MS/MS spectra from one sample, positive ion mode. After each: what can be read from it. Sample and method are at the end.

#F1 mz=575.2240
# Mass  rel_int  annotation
366.1289  19
365.1270  100  C18H21O8+
365.0437  8
338.1074  22
338.0356  8
337.1080  69
293.0436  7
261.1047  35
235.0091  13  C7H7O9+
233.0079  14
-> Ion C31H36NaO9+, likely [M+Na]+ of C31H36O9; structure open. This scan alone may not settle the call. Estimated probability 0.74. Observed at 87 s.

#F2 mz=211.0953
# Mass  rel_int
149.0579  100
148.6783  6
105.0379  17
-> Composition C11H15O4+; not identified further. This scan alone may not settle the call. Much of the strong signal is not assigned to this ion. Observed at 92 s.

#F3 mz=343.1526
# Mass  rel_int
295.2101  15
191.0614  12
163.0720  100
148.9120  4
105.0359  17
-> Composition C20H23O5+; not identified further. This scan alone may not settle the call. Much of the strong signal is not assigned to this ion. Observed at 88 s.

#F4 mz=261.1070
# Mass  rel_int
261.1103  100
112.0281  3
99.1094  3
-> Ion C13H18NaO4+, likely [M+Na]+ of C13H18O4; structure open. Likely class: Benzene and substituted derivatives. This ion alone may not settle the call. Estimated probability 0.89. Observed at 81 s.

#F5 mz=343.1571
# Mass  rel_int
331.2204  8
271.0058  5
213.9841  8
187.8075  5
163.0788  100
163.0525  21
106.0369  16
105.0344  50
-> Best ion formula, uncertain: C20H23O5+. This scan alone may not settle the call. Much of the strong signal is not assigned to this ion. Observed at 90 s.

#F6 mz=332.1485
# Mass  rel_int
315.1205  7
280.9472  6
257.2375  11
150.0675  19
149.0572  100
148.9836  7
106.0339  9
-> Composition C18H22NO5+; not identified further. This scan alone may not settle the call. Much of the strong signal is not assigned to this ion. Observed at 87 s.

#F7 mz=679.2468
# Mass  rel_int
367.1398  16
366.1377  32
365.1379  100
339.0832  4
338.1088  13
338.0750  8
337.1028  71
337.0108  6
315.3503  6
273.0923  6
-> Best ion formula, uncertain: C35H35N8O5S+. This scan alone may not settle the call. Estimated probability 0.64. Observed at 87 s.
Chance of each structure for C35H34N8O5S [M+H]+: [C-]#[N+]C(=Cc1cc2c(s1)-c1ccc(N(C)CCOC(=O)NCc3ccc(COc4nc(N)nc5nc[nH]c45)cc3)cc1C2(C)C)C(=O)OC, p=16% | COC(=O)C(C#N)=Cc1cc2c(s1)-c1ccc(N(C)CCOC(=O)NCc3ccc(COc4nc(N)nc5nc[nH]c45)cc3)cc1C2(C)C, p=7% | something else, p=77%

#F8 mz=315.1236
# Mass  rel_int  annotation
149.0596  100  C9H9O2+
148.9961  19
105.0341  34  C7H5O+ benzoyl
105.0120  10
-> Likely Diethylene glycol dibenzoate, O=C(OCCOCCOC(=O)c1ccccc1)c1ccccc1 (C18H18O5, [M+H]+). Estimated probability 0.83. Observed at 83 s.
Chance of each structure for C18H18O5 [M+H]+: Diethylene glycol dibenzoate, O=C(OCCOCCOC(=O)c1ccccc1)c1ccccc1, p=83% | something else, p=17%

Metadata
Instrument: maXis
Study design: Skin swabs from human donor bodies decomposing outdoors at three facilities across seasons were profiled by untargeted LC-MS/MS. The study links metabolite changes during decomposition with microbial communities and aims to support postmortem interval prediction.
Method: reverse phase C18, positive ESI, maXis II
Run type: blank
Title: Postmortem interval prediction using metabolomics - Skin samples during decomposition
